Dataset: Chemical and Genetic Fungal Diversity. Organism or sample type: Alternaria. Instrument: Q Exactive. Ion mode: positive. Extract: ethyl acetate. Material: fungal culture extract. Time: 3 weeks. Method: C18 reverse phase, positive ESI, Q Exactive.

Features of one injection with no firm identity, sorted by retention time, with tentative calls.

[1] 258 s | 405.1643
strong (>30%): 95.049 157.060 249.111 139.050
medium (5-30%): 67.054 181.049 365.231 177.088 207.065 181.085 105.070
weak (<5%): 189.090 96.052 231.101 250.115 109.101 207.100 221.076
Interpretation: Best ion formula, uncertain: C20H25N2O7+. Estimated probability 0.60.
Peak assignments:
- 67.054: C5H7+
- 95.049: C6H7O+
- 105.070: C8H9+
- 139.050: C6H7N2O2+
- 157.060: C6H9N2O3+
- 181.049: C9H9O4+
- 181.085: C10H13O3+
- 189.090: C12H13O2+
- 207.065: C11H11O4+
- 231.101: C14H15O3+
- 249.111: C14H17O4+

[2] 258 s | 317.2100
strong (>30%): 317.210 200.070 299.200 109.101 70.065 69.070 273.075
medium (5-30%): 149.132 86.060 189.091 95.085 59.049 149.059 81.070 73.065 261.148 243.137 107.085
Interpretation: Precursor loses H2O to 299.200, C4H8 to 261.148. By mass alone: 149.132 C11H17+, 109.101 C8H13+, 107.085 C8H11+, 95.085 C7H11+, 86.060 C4H8NO+, 81.070 C6H9+, 73.065 C4H9O+, 70.065 C4H8N+, 69.070 C5H9+, 59.049 C3H7O+. Possible markers: 70.065 (proline immonium). No formula scored well. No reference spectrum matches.

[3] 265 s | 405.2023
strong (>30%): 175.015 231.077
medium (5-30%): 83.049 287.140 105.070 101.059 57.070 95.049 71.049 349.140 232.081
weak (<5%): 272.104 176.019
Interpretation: Best ion formula, uncertain: C24H30NaO4+. Another ion of the same compound would help confirm this. Estimated probability 0.53.
Peak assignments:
- 57.070: C4H9+
- 71.049: C4H7O+
- 83.049: C5H7O+
- 95.049: C6H7O+
- 101.059: C5H9O2+
- 105.070: C8H9+
- 231.077: C15H12NaO+
- 287.140: C19H20NaO+
- 349.140: C20H22NaO4+

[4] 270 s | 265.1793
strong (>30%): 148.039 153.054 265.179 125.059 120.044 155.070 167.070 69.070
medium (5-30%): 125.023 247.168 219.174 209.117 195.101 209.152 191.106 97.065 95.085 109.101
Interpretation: Ion formula C16H25O3+; adduct and structure open. Estimated probability 0.99.
Peak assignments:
- 69.070: C5H9+
- 95.085: C7H11+
- 97.065: C6H9O+
- 109.101: C8H13+
- 125.023: C6H5O3+
- 125.059: C7H9O2+
- 153.054: C8H9O3+
- 155.070: C8H11O3+
- 167.070: C9H11O3+
- 191.106: C12H15O2+
- 195.101: C11H15O3+
- 209.117: C12H17O3+
- 209.152: C13H21O2+
- 219.174: C15H23O+
- 247.168: C16H23O2+
- 265.179: C16H25O3+ precursor

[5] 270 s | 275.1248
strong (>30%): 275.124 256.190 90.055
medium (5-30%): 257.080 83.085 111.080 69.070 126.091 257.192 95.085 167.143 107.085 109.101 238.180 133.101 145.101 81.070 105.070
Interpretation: Likely formula C14H20O4 ([M+Na]+, ion C14H20NaO4+). Another ion of the same compound would help confirm this. Estimated probability 0.84.
Peak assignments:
- 69.070: C5H9+
- 81.070: C6H9+
- 83.085: C6H11+
- 95.085: C7H11+
- 105.070: C8H9+
- 107.085: C8H11+
- 109.101: C8H13+
- 111.080: C7H11O+
- 133.101: C10H13+
- 145.101: C11H13+
- 167.143: C11H19O+
- 275.124: C14H20NaO4+ precursor

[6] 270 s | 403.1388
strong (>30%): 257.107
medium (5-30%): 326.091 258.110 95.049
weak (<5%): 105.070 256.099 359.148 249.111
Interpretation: Likely formula C22H18N4O4 ([M+H]+, ion C22H19N4O4+). Estimated probability 0.71.
Peak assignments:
- 95.049: C6H7O+
- 105.070: C8H9+
- 257.107: C18H13N2+
- 326.091: C20H12N3O2+
- 359.148: C21H19N4O2+

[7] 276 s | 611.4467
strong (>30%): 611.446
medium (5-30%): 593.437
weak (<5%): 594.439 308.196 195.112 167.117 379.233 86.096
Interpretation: Precursor loses H2O to 593.437. By mass alone: 167.117 C9H15N2O+. Candidate ion formulas, none certain: C31H59N6O6+, score 0.43. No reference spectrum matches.

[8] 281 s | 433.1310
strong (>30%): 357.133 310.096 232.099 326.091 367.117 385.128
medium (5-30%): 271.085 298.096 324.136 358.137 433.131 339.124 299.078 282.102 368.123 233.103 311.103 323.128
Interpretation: Likely formula C23H20N4O3S ([M+H]+, ion C23H21N4O3S+). Estimated probability 0.81.
Peak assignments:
- 282.102: C19H12N3+
- 298.096: C19H12N3O+
- 310.096: C20H12N3O+
- 323.128: C21H15N4+
- 324.136: C21H16N4+•
- 326.091: C20H12N3O2+
- 357.133: C21H17N4O2+
- 367.117: C22H15N4O2+
- 385.128: C22H17N4O3+
- 433.131: C23H21N4O3S+ precursor
